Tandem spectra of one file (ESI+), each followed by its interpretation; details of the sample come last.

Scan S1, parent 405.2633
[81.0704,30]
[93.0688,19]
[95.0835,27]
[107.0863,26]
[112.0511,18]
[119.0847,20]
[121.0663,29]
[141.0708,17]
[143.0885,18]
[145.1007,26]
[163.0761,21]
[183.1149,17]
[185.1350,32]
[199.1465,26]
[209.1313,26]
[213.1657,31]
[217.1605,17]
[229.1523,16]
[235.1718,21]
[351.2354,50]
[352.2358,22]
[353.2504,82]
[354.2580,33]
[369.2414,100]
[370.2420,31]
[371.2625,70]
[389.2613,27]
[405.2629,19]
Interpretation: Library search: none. No formula scored well. Neutral losses: 2 H2O to 369.2414. Fragments with one fitting formula: 141.0708 C11H9+, 112.0511 C4H6N3O+, 107.0863 C8H11+, 81.0704 C6H9+. tR 227 s.

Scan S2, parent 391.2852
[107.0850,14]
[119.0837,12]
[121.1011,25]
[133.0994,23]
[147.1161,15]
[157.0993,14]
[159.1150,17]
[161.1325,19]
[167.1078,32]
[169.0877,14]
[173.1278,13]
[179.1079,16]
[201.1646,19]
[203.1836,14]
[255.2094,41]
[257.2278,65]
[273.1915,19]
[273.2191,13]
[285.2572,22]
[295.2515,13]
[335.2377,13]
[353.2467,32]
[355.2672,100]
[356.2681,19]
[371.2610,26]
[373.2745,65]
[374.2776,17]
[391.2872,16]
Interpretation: Composition C24H39O4+; not identified further. This scan alone may not settle the call. tR 227 s.

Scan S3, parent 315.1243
[105.0343,13] <C7H5O+>
[149.0607,100] <C9H9O2+>
[150.0636,10]
Interpretation: [M+H]+ of C18H18O5; a weak lead is Diethylene glycol dibenzoate, O=C(OCCOCCOC(=O)c1ccccc1)c1ccccc1 or something close to it. This scan alone may not settle the call. tR 228 s.
Structure candidates for C18H18O5 [M+H]+, most likely first: Diethylene glycol dibenzoate, O=C(OCCOCCOC(=O)c1ccccc1)c1ccccc1 (0.47) | other (0.53)

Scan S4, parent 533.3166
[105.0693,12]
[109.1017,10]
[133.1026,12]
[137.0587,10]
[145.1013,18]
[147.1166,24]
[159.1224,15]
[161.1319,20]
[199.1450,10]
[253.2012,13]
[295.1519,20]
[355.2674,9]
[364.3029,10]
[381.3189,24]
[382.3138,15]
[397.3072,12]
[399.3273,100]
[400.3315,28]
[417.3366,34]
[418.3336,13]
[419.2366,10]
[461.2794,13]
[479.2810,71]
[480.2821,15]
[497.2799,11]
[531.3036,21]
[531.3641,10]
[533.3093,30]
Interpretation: Tentative composition C27H49O8S+. This scan alone may not settle the call. tR 228 s.

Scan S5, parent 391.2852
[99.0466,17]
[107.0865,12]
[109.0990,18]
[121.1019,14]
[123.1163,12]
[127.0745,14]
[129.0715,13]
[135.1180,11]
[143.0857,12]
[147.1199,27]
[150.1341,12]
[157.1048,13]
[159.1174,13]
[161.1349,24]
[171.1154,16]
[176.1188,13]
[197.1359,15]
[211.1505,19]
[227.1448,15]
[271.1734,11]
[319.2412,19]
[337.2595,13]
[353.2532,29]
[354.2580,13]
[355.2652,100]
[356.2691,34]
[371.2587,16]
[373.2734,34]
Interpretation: Composition C24H39O4+; not identified further. tR 229 s.

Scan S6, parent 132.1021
[86.0966,100] <C5H12N+>
[87.0998,12]
[132.0989,15]
Interpretation: Ion C6H14NO2+, likely [M+H]+ of C6H13NO2; structure open. This scan alone may not settle the call. tR 230 s.
Structure candidates for C6H13NO2 [M+H]+, most likely first: Leucine, CC(C)CC(N)C(=O)O (0.47) | Isoleucine, CCC(C)C(N)C(=O)O (0.06) | other (0.47)

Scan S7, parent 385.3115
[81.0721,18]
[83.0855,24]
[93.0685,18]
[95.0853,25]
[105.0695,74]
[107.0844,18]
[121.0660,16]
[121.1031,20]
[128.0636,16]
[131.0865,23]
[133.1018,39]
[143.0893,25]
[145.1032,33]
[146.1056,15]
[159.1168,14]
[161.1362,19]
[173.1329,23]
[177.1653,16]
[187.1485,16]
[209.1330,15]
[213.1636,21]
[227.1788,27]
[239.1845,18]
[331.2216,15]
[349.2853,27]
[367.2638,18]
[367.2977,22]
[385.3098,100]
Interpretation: Composition C26H41O2+; not identified further. tR 231 s.

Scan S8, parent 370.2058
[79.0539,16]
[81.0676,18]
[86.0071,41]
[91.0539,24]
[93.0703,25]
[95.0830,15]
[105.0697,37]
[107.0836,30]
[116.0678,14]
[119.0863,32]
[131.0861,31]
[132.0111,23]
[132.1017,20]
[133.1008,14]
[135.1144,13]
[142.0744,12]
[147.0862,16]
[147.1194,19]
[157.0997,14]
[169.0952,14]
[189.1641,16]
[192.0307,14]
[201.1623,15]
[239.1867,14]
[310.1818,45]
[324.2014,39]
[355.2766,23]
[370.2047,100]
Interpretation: Tentative composition C19H32NO4S+. tR 232 s.

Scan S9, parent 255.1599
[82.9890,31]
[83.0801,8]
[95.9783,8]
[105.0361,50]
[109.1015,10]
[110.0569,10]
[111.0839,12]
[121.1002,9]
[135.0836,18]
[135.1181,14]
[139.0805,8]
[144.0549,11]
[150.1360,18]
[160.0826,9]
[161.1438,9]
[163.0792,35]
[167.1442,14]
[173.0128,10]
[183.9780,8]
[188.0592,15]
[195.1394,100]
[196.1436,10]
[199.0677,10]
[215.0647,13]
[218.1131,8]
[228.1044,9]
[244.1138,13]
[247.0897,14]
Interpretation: Tentative composition C14H23O4+. Much of the strong signal is not assigned to this ion. tR 232 s.

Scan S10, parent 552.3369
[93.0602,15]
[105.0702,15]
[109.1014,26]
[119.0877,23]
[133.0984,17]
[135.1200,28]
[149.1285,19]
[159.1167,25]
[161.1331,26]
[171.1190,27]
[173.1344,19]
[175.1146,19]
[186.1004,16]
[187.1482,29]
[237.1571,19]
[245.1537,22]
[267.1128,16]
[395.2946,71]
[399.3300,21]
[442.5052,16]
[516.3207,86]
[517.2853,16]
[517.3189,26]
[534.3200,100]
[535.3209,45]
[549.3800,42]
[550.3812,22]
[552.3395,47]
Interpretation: Tentative composition C30H50NO6S+. This scan alone may not settle the call. tR 233 s.

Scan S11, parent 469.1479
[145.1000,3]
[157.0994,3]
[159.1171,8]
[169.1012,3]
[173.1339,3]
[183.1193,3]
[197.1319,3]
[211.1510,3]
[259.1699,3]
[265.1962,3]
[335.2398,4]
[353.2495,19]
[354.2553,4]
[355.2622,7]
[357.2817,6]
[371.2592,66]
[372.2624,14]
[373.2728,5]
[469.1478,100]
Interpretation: Tentative composition C23H26NaO9+. Another ion of the same compound would help confirm this. tR 234 s.

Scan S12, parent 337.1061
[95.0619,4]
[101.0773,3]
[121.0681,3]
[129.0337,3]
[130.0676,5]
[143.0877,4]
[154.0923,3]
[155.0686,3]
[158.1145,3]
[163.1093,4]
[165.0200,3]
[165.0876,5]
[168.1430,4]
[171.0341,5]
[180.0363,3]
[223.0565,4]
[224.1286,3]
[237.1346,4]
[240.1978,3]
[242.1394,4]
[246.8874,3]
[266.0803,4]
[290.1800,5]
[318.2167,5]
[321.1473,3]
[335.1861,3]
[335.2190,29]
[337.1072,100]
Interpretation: Tentative composition C18H18NaO5+. Another ion of the same compound would help confirm this. tR 240 s.

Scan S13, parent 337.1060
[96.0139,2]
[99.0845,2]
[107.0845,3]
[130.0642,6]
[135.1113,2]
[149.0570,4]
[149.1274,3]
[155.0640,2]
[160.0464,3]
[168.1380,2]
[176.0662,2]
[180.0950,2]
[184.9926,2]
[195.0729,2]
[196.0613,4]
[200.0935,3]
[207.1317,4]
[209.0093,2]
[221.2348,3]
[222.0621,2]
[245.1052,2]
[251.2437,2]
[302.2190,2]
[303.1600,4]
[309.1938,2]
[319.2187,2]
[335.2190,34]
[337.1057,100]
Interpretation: Tentative composition C18H18NaO5+. Another ion of the same compound would help confirm this. tR 241 s.

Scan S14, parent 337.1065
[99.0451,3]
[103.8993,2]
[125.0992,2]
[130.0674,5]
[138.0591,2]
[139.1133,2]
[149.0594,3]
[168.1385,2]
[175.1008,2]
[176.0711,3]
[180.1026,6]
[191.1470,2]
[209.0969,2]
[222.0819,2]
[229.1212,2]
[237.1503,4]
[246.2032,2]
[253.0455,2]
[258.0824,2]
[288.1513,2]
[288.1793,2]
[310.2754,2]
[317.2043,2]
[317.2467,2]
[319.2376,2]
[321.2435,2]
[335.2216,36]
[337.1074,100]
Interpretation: Tentative composition C18H18NaO5+. Another ion of the same compound would help confirm this. tR 241 s.

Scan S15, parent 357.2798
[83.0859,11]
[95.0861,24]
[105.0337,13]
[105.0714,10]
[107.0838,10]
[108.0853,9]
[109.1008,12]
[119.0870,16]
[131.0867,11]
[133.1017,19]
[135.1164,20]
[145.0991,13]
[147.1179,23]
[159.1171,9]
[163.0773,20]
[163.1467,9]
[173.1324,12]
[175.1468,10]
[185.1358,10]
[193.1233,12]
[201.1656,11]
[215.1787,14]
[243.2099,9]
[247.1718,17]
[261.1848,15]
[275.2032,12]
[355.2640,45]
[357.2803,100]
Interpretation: Composition C24H37O2+; not identified further. tR 242 s.

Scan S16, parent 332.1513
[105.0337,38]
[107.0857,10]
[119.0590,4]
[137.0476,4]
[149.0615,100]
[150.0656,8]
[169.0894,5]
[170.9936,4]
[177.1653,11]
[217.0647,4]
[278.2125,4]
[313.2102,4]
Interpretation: Tentative composition C18H22NO5+. This scan alone may not settle the call. Much of the strong signal is not assigned to this ion. tR 242 s.

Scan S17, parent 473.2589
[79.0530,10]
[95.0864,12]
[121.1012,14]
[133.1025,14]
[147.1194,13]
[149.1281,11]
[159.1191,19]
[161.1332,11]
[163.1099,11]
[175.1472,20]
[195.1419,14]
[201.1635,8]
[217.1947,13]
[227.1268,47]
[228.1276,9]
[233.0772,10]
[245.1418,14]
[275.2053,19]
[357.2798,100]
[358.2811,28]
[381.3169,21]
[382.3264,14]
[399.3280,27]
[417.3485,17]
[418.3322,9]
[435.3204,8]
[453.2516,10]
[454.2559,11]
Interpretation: Composition C24H41O7S+; not identified further. tR 242 s.

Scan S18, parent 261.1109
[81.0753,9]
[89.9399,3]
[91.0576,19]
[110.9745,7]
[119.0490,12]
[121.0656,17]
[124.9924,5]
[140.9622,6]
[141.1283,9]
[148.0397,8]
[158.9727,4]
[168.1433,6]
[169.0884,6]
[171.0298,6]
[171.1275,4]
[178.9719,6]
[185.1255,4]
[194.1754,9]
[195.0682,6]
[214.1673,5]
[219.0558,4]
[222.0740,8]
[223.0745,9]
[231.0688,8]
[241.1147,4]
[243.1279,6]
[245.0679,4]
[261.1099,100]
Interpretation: Tentative composition C13H18NaO4+. tR 244 s.

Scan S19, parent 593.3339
[120.0809,7] <C8H10N+>
[121.0871,4] <C5H13O3+>
[124.0764,17] <C7H10NO+>
[136.0756,5] <C8H10NO+>
[164.0706,8] <C9H10NO2+>
[180.1029,100] <C10H14NO2+>
[181.1054,12]
[303.1718,90] <C17H23N2O3+>
[304.1748,17]
[343.1674,15] <C19H23N2O4+>
[344.1727,9]
[468.2503,11] <C26H34N3O5+>
Interpretation: Likely Urobilinogen, CCC1=C(C)C(Cc2[nH]c(Cc3[nH]c(CC4NC(=O)C(C)=C4CC)c(C)c3CCC(=O)O)c(CCC(=O)O)c2C)NC1=O (C33H44N4O6, [M+H]+). Likely class: Tetrapyrroles and derivatives. tR 244 s.
Structure candidates for C33H44N4O6 [M+H]+, most likely first: Urobilinogen, CCC1=C(C)C(Cc2[nH]c(Cc3[nH]c(CC4NC(=O)C(C)=C4CC)c(C)c3CCC(=O)O)c(CCC(=O)O)c2C)NC1=O (0.70) | CCC1=C(C)C(Cc2[nH]c(Cc3[nH]c(CC4NC(=O)C(CC)=C4C)c(C)c3CCC(=O)O)c(CCC(=O)O)c2C)NC1=O (0.06) | other (0.24)

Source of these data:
Sample origin: Homo sapiens
Instrument: maXis
Extract: 90% ethanol
Clinical group: rotavirus vaccine responder
Material: stool
Cesarean delivery: Yes
Treatment: antibiotic use: Never
Data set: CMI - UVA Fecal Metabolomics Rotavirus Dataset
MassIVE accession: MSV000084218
